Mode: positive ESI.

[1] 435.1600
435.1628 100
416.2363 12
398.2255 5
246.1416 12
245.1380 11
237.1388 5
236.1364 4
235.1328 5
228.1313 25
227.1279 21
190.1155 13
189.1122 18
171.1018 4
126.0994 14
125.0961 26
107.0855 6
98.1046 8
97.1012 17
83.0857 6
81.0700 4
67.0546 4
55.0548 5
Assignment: Small ions: 107.0855 C8H11+, 97.1012 C7H13+, 83.0857 C6H11+, 81.0700 C6H9+, 67.0546 C5H7+, 55.0548 C4H7+. No formula scored well. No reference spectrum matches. It comes off at 3.1 min.

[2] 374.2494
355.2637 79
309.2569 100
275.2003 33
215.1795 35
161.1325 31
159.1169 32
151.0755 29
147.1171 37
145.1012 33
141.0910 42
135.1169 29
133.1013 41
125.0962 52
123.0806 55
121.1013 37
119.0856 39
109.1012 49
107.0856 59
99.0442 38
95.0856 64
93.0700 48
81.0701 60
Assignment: Small ions: 161.1325 C12H17+, 159.1169 C12H15+, 147.1171 C11H15+, 145.1012 C11H13+, 135.1169 C10H15+, 133.1013 C10H13+, 121.1013 C9H13+, 119.0856 C9H11+, 109.1012 C8H13+, 107.0856 C8H11+, 95.0856 C7H11+, 93.0700 C7H9+, 81.0701 C6H9+. No formula scored well. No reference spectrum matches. It comes off at 3.1 min.

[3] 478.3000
443.2657 16 C23H39O8+ (loss of H2O + NH3)
425.2544 11 C23H37O7+ (loss of 2 H2O + NH3)
283.1534 9
245.1377 8 C12H21O5+
227.1278 19 C12H19O4+
217.1429 9 C11H21O4+
191.1069 11 C12H15O2+
181.1224 10 C11H17O2+
163.1119 11 C11H15O+
125.0962 16 C8H13O+
121.1011 9 C9H13+
109.1013 8 C8H13+
107.0856 13 C8H11+
101.0597 8 C5H9O2+
99.0442 9 C5H7O2+
97.1013 8 C7H13+
95.0857 8 C7H11+
93.0699 7 C7H9+
83.0493 13 C5H7O+
81.0700 13 C6H9+
59.0497 100 C3H7O+
55.0548 12 C4H7+
Assignment: C23H44NO9+; most likely C23H40O9 as [M+NH4]+. No structure assigned. Estimated probability 0.85. It comes off at 3.0 min.

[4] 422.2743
388.2414 25
387.2382 100 C20H35O7+ (loss of H2O + NH3)
369.2276 23 C20H33O6+ (loss of 2 H2O + NH3)
246.1419 7
245.1385 49 C12H21O5+ (loss of C8H19NO3)
227.1281 40 C12H19O4+ (loss of C8H21NO4)
217.1438 44 C11H21O4+
199.1328 7 C11H19O3+
190.1156 8
189.1123 70 C9H17O4+
171.1018 16 C9H15O3+
153.0912 9 C9H13O2+
143.1067 14 C8H15O2+
126.0996 7
125.0962 91 C8H13O+
107.0856 23 C8H11+
97.1013 65 C7H13+
83.0857 21 C6H11+
81.0701 9 C6H9+
79.0545 12 C6H7+
67.0547 10 C5H7+
55.0548 17 C4H7+
Assignment: Ion formula probably C20H40NO8+. It comes off at 3.0 min.

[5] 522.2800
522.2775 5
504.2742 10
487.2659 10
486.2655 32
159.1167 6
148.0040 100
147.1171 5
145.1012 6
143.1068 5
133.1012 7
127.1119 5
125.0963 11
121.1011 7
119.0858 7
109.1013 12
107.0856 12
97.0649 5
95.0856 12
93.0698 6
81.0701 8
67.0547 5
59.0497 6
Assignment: Small ions: 159.1167 C12H15+, 147.1171 C11H15+, 145.1012 C11H13+, 133.1012 C10H13+, 121.1011 C9H13+, 119.0858 C9H11+, 109.1013 C8H13+, 107.0856 C8H11+, 95.0856 C7H11+, 93.0698 C7H9+, 81.0701 C6H9+, 67.0547 C5H7+, 59.0497 C3H7O+. Ranked ion formulas (unconfirmed): C22H46NNaO9P+ (95% of fragment height). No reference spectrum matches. It comes off at 3.1 min.

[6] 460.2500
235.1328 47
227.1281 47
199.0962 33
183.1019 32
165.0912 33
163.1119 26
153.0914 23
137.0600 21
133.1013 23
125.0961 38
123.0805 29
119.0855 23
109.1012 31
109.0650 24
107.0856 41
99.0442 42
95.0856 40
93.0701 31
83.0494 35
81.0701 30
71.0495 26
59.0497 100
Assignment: Small ions: 133.1013 C10H13+, 119.0855 C9H11+, 109.1012 C8H13+, 107.0856 C8H11+, 95.0856 C7H11+, 93.0701 C7H9+, 81.0701 C6H9+, 71.0495 C4H7O+, 59.0497 C3H7O+. Ranked ion formulas (unconfirmed): C29H34NO4+ (100% of fragment height). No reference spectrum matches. It comes off at 3.1 min.

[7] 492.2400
355.1754 10 C18H27O7+ (loss of C4H11NO4)
295.1539 14 C16H23O5+ (loss of C6H15NO6)
236.1362 6
235.1329 39 C14H19O3+
193.1223 6 C12H17O2+
176.1153 12
175.1119 88 C12H15O+
157.1013 30 C12H13+
147.1169 6 C11H15+
133.1012 31 C10H13+
131.0856 23 C10H11+
129.0699 9 C10H9+
121.0648 10 C8H9O+
119.0856 6 C9H11+
118.0732 10
117.0699 100 C9H9+
105.0700 13 C8H9+
95.0492 46 C6H7O+
93.0700 7 C7H9+
91.0542 14 C7H7+
81.0701 6 C6H9+
59.0609 6
Assignment: C22H38NO11+; most likely C22H34O11 as [M+NH4]+. No structure assigned. Estimated probability 0.88. It comes off at 3.1 min.

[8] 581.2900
467.3031 26
466.2986 86
342.2881 5
341.2843 17 C24H37O+
324.2750 5
323.2725 16 C24H35+
208.0640 5 C7H14NO4S+
177.1275 5 C12H17O+
163.1484 5 C12H19+
161.1327 5 C12H17+
149.1327 8 C11H17+
147.1171 6 C11H15+
135.1168 10 C10H15+
133.1013 6 C10H13+
126.0220 100 C2H8NO3S+
121.1014 7 C9H13+
109.1014 7 C8H13+
107.0856 7 C8H11+
95.0855 8 C7H11+
93.0698 5 C7H9+
85.0649 8 C5H9O+
81.0702 8 C6H9+
Assignment: Tentatively taurolithocholate sulfate, CC(CCC(=O)NCCS(=O)(=O)O)C1CCC2C3CCC4CC(OS(=O)(=O)O)CCC4(C)C3CCC12C (C26H45NO8S2, [M+NH4]+). Likely class: Steroids and steroid derivatives. Estimated probability 0.65. It comes off at 3.1 min.
Chance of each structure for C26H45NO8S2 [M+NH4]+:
taurolithocholate sulfate, CC(CCC(=O)NCCS(=O)(=O)O)C1CCC2C3CCC4CC(OS(=O)(=O)O)CCC4(C)C3CCC12C (65%)
not listed (35%)

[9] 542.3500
153.0912 38 C9H13O2+
147.1169 35 C11H15+
145.1012 39 C11H13+
143.1070 54 C8H15O2+
140.0682 37
133.1013 47 C10H13+
127.1118 40 C8H15O+
125.0963 72 C8H13O+
123.0806 34 C8H11O+
121.1013 47 C9H13+
109.1013 57 C8H13+
109.0649 44 C7H9O+
107.0856 80 C8H11+
105.0701 35 C8H9+
99.0441 52 C5H7O2+
95.0856 70 C7H11+
95.0493 45 C6H7O+
93.0699 48 C7H9+
89.0598 45
88.0395 100 C3H6NO2+
81.0702 61 C6H9+
71.0495 38 C4H7O+
Assignment: C29H52NO6S+; most likely C29H51NO6S as [M+H]+. No structure assigned. Likely class: Steroids and steroid derivatives. A better scan would help confirm this. Estimated probability 0.86. It comes off at 3.0 min.

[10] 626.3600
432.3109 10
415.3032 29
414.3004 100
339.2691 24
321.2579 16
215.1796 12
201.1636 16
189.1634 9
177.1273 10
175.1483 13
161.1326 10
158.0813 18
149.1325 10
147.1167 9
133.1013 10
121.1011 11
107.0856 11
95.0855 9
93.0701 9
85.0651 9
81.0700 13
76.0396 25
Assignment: Small ions: 161.1326 C12H17+, 149.1325 C11H17+, 147.1167 C11H15+, 133.1013 C10H13+, 121.1011 C9H13+, 107.0856 C8H11+, 95.0855 C7H11+, 93.0701 C7H9+, 85.0651 C5H9O+, 81.0700 C6H9+, 76.0396 C2H6NO2+. No formula scored well. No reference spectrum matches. It comes off at 3.1 min.

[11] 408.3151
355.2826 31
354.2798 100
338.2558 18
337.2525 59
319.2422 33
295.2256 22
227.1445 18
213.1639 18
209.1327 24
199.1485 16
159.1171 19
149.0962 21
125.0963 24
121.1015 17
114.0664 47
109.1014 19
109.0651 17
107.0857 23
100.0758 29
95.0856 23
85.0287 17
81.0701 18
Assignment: Small ions: 159.1171 C12H15+, 121.1015 C9H13+, 109.1014 C8H13+, 109.0651 C7H9O+, 107.0857 C8H11+, 95.0856 C7H11+, 85.0287 C4H5O2+, 81.0701 C6H9+. No formula scored well. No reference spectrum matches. It comes off at 3.0 min.

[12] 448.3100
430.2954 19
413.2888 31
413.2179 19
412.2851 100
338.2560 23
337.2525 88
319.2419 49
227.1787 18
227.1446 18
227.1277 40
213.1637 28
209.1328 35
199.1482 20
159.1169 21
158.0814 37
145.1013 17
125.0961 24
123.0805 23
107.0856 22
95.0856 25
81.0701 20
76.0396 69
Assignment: Small ions: 159.1169 C12H15+, 145.1013 C11H13+, 107.0856 C8H11+, 95.0856 C7H11+, 81.0701 C6H9+, 76.0396 C2H6NO2+. No formula scored well. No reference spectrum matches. It comes off at 3.0 min.

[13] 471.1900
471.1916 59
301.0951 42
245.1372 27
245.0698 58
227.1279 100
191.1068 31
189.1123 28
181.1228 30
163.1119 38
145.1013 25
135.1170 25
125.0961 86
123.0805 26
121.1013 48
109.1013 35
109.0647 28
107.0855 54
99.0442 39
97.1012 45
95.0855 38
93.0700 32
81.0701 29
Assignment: Small ions: 145.1013 C11H13+, 135.1170 C10H15+, 121.1013 C9H13+, 109.1013 C8H13+, 107.0855 C8H11+, 97.1012 C7H13+, 95.0855 C7H11+, 93.0700 C7H9+, 81.0701 C6H9+. No formula scored well. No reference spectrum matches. It comes off at 3.1 min.

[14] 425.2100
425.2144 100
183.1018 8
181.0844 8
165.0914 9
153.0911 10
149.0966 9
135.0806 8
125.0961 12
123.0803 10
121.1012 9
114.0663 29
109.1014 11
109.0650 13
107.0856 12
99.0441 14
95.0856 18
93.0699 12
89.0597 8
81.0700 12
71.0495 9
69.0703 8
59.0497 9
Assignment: Small ions: 149.0966 C10H13O+, 121.1012 C9H13+, 109.1014 C8H13+, 107.0856 C8H11+, 95.0856 C7H11+, 93.0699 C7H9+, 89.0597 C4H9O2+, 81.0700 C6H9+, 71.0495 C4H7O+, 69.0703 C5H9+, 59.0497 C3H7O+. No formula scored well. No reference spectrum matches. It comes off at 3.0 min.

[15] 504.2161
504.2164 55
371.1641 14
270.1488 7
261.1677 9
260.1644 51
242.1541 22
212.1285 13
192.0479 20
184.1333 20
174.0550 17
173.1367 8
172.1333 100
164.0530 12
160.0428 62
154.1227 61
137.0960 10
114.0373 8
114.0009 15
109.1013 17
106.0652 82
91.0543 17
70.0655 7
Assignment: Small ions: 109.1013 C8H13+, 106.0652 C7H8N+, 91.0543 C7H7+, 70.0655 C4H8N+. No formula scored well. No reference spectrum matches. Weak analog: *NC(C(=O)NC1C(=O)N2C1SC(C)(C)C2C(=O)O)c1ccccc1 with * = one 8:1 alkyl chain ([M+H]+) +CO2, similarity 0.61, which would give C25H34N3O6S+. It comes off at 3.1 min.

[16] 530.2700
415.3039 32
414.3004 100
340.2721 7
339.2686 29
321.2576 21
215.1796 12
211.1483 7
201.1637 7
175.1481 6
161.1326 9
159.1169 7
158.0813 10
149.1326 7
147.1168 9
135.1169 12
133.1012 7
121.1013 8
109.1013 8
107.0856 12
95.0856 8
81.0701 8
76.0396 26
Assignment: Small ions: 161.1326 C12H17+, 159.1169 C12H15+, 149.1326 C11H17+, 147.1168 C11H15+, 135.1169 C10H15+, 133.1012 C10H13+, 121.1013 C9H13+, 109.1013 C8H13+, 107.0856 C8H11+, 95.0856 C7H11+, 81.0701 C6H9+, 76.0396 C2H6NO2+. Ranked ion formulas (unconfirmed): C26H45NO6PS+ (96% of fragment height). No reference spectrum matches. It comes off at 3.0 min.

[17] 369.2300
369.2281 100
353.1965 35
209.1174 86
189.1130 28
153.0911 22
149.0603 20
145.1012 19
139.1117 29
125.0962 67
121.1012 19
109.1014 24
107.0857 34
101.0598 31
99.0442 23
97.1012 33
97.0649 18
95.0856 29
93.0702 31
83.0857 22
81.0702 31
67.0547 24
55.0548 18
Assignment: Small ions: 145.1012 C11H13+, 121.1012 C9H13+, 109.1014 C8H13+, 107.0857 C8H11+, 97.1012 C7H13+, 95.0856 C7H11+, 93.0702 C7H9+, 83.0857 C6H11+, 81.0702 C6H9+, 67.0547 C5H7+, 55.0548 C4H7+. No formula scored well. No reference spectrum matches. It comes off at 3.0 min.

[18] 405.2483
388.2414 18
387.2381 72 C20H35O7+ (loss of H2O)
369.2275 20 C20H33O6+ (loss of 2 H2O)
245.1383 38 C12H21O5+ (loss of C8H16O3)
227.1280 38 C12H19O4+ (loss of C8H18O4)
217.1437 36 C11H21O4+ (loss of C9H16O4)
209.1170 9 C12H17O3+ (loss of C8H20O5)
199.1329 7 C11H19O3+
189.1122 69 C9H17O4+
171.1017 23 C9H15O3+
153.0912 10 C9H13O2+
149.0962 15 C10H13O+
143.1068 14 C8H15O2+
126.0996 8
125.0962 100 C8H13O+
107.0856 28 C8H11+
97.1013 79 C7H13+
83.0857 25 C6H11+
81.0701 10 C6H9+
79.0545 15 C6H7+
67.0546 11 C5H7+
55.0548 23 C4H7+
Assignment: Ion formula probably C20H37O8+. It comes off at 3.0 min.

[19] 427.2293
427.2292 100 C20H36NaO8+ (precursor)
267.0678 2
211.0943 2 C9H16NaO4+
165.0914 1 C10H13O2+
143.1065 1 C8H15O2+
133.1015 1 C10H13+
127.1115 1 C8H15O+
127.0756 1 C7H11O2+
125.0960 2 C8H13O+
123.1170 1 C9H15+
123.0804 1 C8H11O+
109.1012 1 C8H13+
109.0651 1 C7H9O+
107.0856 2 C8H11+
99.0442 2 C5H7O2+
95.0855 2 C7H11+
95.0494 1 C6H7O+
93.0701 2 C7H9+
89.0598 1 C4H9O2+
81.0701 1 C6H9+
71.0495 1 C4H7O+
59.0497 10 C3H7O+
Assignment: C20H36NaO8+; most likely C20H36O8 as [M+Na]+. No structure assigned. Estimated probability 0.85. It comes off at 3.0 min.

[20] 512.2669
339.2688 13 C24H35O+ (loss of C2H7NO6S)
321.2576 14 C24H33+ (loss of C2H9NO7S)
267.1202 13 C18H19S+
211.1486 7 C16H19+
201.1638 7 C15H21+
161.1326 10 C12H17+
159.1171 12 C12H15+
157.1015 11 C12H13+
147.1169 12 C11H15+
145.1012 14 C11H13+
135.1170 8 C10H15+
133.1012 18 C10H13+
125.0961 7 C8H13O+
121.1013 10 C9H13+
119.0856 7 C9H11+
109.1013 10 C8H13+
107.0856 12 C8H11+
95.0856 11 C7H11+
93.0700 8 C7H9+
85.0650 21 C5H9O+
81.0701 15 C6H9+
76.0396 100 C2H6NO2+
Assignment: Ion formula probably C26H42NO7S+. This spectrum alone may not be enough to confirm it. Estimated probability 0.57. It comes off at 3.1 min.
Chance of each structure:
CC(CCC(=O)NCC(=O)O)C1CCC2C3CC=C4CC(OS(=O)(=O)O)CCC4(C)C3CCC12C as [M+H]+ (7%)
CC(CCC(=O)NCC(=O)O)C1CCC2C3C(O)CC4CC(OS(=O)(=O)O)CCC4(C)C3CCC12C as [M+H-H2O]+ (4%)
not listed (89%)

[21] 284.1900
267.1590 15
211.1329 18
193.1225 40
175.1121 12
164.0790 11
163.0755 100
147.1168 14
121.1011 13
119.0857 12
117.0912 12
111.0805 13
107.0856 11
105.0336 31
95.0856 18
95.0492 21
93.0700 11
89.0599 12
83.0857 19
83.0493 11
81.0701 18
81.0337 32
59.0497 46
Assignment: Small ions: 147.1168 C11H15+, 121.1011 C9H13+, 119.0857 C9H11+, 107.0856 C8H11+, 95.0856 C7H11+, 93.0700 C7H9+, 83.0857 C6H11+, 81.0701 C6H9+, 81.0337 C5H5O+, 59.0497 C3H7O+. No formula scored well. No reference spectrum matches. It comes off at 3.0 min.

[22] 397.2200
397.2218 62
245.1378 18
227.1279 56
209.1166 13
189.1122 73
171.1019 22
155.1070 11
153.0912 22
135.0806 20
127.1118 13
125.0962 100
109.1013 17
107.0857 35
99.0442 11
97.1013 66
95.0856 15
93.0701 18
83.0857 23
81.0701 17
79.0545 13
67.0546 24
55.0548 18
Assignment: Small ions: 155.1070 C9H15O2+, 109.1013 C8H13+, 107.0857 C8H11+, 97.1013 C7H13+, 95.0856 C7H11+, 93.0701 C7H9+, 83.0857 C6H11+, 81.0701 C6H9+, 79.0545 C6H7+, 67.0546 C5H7+, 55.0548 C4H7+. Ranked ion formulas (unconfirmed): C21H33O7+ (100% of fragment height). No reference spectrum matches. It comes off at 3.1 min.

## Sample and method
Organism or sample type: Homo sapiens
Acquired on: Q Exactive
Method: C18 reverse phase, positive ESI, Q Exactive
Extract: ethanol-water (9:1)
Material: feces
